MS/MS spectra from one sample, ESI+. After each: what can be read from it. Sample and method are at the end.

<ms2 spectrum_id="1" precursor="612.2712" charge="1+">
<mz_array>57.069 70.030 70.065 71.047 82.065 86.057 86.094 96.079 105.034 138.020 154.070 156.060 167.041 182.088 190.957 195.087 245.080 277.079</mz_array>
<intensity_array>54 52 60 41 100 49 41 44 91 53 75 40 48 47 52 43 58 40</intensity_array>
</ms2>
By mass alone: 70.065 C4H8N+, 70.030 C3H4NO+, 57.069 C4H9+. Commonly read as 70.065 (proline immonium), though other structures fit. Retention time: 99 s.

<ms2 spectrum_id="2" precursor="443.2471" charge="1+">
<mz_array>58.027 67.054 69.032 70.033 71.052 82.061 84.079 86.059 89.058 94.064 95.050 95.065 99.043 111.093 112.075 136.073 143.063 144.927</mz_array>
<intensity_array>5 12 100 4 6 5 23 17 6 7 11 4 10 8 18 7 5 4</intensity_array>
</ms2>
By mass alone: 111.093 C6H11N2+, 89.058 C4H9O2+, 86.059 C4H8NO+, 84.079 C5H10N+. Commonly read as 84.079 (lysine or pipecolate immonium), though other structures fit. Retention time: 48 s.

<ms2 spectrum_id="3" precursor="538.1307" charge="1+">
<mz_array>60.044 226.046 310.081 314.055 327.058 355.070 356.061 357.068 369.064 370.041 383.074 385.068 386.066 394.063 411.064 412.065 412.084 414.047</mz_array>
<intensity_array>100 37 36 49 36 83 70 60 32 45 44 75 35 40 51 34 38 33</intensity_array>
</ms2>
By mass alone: 60.044 C2H6NO+. Retention time: 97 s.

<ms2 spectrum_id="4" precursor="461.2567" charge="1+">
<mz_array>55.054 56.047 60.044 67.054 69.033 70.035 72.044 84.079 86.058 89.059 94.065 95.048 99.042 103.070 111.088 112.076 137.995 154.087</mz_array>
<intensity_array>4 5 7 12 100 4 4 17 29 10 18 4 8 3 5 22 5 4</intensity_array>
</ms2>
By mass alone: 94.065 C6H8N+, 89.059 C4H9O2+, 86.058 C4H8NO+, 84.079 C5H10N+, 67.054 C5H7+, 60.044 C2H6NO+. Commonly read as 84.079 (lysine or pipecolate immonium), though other structures fit. Retention time: 49 s.

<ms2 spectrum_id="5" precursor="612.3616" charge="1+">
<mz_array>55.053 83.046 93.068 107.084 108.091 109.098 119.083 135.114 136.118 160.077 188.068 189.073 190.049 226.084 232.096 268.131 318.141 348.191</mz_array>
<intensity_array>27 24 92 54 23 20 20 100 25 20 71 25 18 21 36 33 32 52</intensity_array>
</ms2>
By mass alone: 55.053 C4H7+. Retention time: 159 s.

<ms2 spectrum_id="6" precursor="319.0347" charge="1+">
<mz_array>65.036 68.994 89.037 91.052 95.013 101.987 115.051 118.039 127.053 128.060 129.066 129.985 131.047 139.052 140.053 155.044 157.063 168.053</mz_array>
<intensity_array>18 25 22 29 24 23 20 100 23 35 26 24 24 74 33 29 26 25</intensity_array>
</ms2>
By mass alone: 95.013 C5H3O2+. Retention time: 104 s.

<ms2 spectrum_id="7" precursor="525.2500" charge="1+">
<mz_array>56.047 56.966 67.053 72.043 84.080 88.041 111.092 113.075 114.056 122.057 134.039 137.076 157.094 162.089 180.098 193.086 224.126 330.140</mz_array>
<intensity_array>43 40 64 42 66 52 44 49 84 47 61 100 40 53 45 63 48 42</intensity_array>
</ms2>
By mass alone: 114.056 C5H8NO2+, 111.092 C6H11N2+, 88.041 C3H6NO2+, 84.080 C5H10N+, 72.043 C3H6NO+. Commonly read as 84.080 (lysine or pipecolate immonium), though other structures fit. Retention time: 62 s.

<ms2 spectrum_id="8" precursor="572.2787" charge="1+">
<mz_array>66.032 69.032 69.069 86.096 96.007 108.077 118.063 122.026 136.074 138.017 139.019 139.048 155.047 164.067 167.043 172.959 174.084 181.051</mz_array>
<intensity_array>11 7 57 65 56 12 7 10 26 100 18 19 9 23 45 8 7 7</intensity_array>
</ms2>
By mass alone: 86.096 C5H12N+, 69.069 C5H9+. Commonly read as 86.096 (leucine or isoleucine immonium), though other structures fit. Retention time: 115 s.

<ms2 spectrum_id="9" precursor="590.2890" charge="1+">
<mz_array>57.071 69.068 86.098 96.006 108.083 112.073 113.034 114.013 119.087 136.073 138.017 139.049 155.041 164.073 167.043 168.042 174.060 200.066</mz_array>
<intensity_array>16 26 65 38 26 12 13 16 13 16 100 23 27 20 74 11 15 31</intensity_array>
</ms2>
By mass alone: 86.098 C5H12N+, 69.068 C5H9+, 57.071 C4H9+. Commonly read as 86.098 (leucine or isoleucine immonium), though other structures fit. Retention time: 101 s.

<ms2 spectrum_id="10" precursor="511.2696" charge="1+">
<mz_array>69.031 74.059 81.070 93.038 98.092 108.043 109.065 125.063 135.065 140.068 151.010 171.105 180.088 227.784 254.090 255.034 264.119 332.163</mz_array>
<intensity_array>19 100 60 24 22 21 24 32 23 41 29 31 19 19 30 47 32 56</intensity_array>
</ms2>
By mass alone: 81.070 C6H9+, 74.059 C3H8NO+. Retention time: 60 s.

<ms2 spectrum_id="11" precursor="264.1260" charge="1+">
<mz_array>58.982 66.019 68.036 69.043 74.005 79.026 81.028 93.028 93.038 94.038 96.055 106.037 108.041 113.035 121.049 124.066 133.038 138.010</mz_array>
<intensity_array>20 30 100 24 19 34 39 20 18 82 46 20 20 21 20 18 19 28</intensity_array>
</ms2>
By mass alone: 69.043 C3H5N2+. Retention time: 91 s.

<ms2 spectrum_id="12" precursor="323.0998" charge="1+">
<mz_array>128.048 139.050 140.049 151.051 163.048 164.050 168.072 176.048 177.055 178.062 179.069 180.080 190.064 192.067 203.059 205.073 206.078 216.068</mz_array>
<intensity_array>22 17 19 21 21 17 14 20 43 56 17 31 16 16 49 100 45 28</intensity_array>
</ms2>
Unassigned. Retention time: 112 s.

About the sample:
Source: Antarctic bacteria
Mass spectrometer: Agilent QTOF
Preparation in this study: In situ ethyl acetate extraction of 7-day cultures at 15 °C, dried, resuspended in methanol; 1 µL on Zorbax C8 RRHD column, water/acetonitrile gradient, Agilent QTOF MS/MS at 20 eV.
Medium: ISP2
Project: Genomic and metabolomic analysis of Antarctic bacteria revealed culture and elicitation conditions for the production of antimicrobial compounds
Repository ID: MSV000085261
